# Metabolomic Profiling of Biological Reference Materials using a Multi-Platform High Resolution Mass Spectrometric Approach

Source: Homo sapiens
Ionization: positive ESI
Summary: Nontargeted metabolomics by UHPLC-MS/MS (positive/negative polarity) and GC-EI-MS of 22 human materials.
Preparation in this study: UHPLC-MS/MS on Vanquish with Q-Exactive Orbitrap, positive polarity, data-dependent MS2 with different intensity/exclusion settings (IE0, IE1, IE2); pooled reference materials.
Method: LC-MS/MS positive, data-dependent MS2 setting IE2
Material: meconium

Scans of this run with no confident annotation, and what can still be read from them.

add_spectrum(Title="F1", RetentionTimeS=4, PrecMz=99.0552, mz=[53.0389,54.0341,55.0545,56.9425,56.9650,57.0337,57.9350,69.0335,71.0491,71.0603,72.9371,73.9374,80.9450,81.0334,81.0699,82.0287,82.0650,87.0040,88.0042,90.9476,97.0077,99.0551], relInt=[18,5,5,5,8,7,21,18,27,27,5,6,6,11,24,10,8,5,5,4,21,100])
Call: The ion is C4H7N2O+.

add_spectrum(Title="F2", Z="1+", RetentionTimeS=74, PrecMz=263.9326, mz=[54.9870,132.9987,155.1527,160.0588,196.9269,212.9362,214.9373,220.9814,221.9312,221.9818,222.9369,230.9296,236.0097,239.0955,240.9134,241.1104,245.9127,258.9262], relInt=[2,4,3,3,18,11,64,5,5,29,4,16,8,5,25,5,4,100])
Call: Likely inorganic or metal-containing ion. Confidence 0.80.

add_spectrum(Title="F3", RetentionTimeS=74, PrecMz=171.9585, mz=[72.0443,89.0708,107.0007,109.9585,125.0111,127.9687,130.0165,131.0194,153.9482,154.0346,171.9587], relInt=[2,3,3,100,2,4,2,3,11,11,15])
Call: Likely inorganic or metal-containing ion. Confidence 0.80.

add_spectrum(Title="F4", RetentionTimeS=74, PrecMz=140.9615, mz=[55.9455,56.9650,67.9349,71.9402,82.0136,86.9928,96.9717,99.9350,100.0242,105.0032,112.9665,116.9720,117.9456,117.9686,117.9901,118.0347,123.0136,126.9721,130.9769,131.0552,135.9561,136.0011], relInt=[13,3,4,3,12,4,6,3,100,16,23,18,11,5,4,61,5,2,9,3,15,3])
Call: Likely inorganic or metal-containing ion. A better scan would help confirm this. Confidence 0.78.

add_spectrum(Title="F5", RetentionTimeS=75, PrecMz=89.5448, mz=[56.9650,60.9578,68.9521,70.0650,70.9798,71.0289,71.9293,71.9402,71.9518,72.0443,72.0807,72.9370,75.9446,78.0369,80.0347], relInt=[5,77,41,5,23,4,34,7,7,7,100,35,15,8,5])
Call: No formula scored well. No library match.

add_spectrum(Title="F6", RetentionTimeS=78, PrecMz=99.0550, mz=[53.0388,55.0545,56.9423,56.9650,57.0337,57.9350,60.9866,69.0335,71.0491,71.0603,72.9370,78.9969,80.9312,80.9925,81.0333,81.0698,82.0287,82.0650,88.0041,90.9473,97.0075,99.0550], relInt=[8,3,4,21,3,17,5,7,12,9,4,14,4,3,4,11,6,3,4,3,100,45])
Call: C4H7N2O+; most likely C4H6N2O as [M+H]+. No structure assigned.

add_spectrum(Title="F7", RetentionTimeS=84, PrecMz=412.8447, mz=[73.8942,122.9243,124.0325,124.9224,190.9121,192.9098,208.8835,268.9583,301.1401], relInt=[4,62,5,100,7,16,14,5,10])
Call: Likely inorganic or metal-containing ion. Confidence 0.65.

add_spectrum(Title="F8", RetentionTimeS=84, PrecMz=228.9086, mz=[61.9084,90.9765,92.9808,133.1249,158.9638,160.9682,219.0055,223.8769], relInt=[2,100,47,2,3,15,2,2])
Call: Likely inorganic or metal-containing ion. Confidence 0.80.

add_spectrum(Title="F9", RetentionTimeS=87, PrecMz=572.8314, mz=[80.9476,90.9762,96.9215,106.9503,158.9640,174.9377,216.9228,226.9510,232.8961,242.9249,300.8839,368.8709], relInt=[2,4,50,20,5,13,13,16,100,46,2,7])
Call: Likely inorganic or metal-containing ion. Confidence 0.80.

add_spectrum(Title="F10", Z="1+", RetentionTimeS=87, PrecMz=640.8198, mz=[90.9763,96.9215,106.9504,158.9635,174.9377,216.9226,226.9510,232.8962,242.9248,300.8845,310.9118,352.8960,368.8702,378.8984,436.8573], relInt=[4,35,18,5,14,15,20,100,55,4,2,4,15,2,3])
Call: Likely inorganic or metal-containing ion. Confidence 0.80.

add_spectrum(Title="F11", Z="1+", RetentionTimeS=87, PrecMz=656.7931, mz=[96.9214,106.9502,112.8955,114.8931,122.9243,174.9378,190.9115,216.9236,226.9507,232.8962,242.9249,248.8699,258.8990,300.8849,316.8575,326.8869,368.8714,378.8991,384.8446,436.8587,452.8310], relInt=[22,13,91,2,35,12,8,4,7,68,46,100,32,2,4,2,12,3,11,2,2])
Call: Likely inorganic or metal-containing ion. Confidence 0.65.

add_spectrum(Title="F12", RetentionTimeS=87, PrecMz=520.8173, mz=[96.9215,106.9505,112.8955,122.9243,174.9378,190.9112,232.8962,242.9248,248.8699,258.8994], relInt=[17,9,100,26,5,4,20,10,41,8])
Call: Likely inorganic or metal-containing ion. Confidence 0.80.

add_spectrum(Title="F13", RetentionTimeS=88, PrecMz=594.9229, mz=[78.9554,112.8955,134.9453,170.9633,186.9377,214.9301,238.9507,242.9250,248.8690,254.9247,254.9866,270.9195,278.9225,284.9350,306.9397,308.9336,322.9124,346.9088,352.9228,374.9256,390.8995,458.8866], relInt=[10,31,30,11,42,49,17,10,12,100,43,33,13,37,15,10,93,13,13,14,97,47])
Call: Likely inorganic or metal-containing ion. Confidence 0.80.

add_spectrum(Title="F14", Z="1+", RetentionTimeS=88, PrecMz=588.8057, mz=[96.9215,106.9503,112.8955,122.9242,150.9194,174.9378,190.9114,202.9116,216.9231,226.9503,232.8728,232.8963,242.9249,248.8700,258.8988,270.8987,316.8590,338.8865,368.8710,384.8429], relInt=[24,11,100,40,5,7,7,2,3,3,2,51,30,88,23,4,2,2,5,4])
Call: Likely inorganic or metal-containing ion. Confidence 0.65.

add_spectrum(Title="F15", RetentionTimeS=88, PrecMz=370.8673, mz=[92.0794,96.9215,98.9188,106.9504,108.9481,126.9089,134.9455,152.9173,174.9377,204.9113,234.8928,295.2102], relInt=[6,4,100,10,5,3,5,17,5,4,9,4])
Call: Likely inorganic or metal-containing ion. Confidence 0.65.

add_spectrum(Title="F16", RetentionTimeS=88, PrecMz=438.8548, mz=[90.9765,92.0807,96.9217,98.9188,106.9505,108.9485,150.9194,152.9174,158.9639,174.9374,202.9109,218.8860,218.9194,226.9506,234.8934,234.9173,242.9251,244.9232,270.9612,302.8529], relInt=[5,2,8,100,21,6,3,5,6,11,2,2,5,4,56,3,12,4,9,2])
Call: Likely inorganic or metal-containing ion. Confidence 0.65.

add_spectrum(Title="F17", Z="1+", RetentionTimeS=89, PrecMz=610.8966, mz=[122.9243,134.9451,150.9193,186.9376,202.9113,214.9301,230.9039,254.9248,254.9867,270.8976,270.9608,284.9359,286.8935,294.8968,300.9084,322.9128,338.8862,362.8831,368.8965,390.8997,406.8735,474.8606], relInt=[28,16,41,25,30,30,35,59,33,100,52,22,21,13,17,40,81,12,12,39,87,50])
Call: Likely inorganic or metal-containing ion. Confidence 0.80.

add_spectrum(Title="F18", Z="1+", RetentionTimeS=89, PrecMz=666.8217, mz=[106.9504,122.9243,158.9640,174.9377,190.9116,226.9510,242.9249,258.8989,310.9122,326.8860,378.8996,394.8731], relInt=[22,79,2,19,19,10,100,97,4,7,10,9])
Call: Likely inorganic or metal-containing ion. Confidence 0.80.

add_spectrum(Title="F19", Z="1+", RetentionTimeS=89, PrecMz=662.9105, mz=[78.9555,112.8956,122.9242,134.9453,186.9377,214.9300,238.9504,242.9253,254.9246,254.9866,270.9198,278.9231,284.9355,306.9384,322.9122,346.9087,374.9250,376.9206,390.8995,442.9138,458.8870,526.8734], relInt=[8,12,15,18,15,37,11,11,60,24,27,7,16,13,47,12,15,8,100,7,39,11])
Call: Likely inorganic or metal-containing ion. Confidence 0.65.

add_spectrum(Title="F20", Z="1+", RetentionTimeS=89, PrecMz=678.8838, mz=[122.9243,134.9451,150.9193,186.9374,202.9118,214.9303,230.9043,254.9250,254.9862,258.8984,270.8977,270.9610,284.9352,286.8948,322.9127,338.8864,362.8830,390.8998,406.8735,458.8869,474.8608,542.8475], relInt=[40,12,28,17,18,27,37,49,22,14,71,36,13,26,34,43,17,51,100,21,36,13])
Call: Likely inorganic or metal-containing ion. Confidence 0.65.

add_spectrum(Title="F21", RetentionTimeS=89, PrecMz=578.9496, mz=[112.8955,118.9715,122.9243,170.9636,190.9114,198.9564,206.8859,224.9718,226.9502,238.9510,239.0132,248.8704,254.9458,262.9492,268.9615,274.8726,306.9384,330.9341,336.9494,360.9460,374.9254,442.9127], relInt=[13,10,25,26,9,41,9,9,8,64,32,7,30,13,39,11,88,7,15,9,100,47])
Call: Likely inorganic or metal-containing ion. Confidence 0.65.

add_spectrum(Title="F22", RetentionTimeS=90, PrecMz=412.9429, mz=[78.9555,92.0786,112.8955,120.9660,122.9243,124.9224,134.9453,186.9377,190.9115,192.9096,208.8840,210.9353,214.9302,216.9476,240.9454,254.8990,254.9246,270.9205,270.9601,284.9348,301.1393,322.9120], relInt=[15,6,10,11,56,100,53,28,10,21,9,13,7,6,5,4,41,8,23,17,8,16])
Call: Likely inorganic or metal-containing ion. Confidence 0.65.
